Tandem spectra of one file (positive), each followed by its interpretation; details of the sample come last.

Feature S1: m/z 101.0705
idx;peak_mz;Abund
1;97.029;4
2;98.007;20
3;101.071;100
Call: Tentative composition C4H9N2O+. A better scan would help confirm this. Retention 544 s.

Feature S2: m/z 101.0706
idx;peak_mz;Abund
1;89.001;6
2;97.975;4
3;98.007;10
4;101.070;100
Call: Tentative composition C4H9N2O+. A better scan would help confirm this. Retention 546 s.

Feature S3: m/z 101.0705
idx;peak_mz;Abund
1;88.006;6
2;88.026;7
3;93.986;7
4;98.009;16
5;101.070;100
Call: Tentative composition C4H9N2O+. Retention 548 s.

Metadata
MS platform: maXis
Sample metadata: run type: pooled QC
Title: CalTech murine model autism study
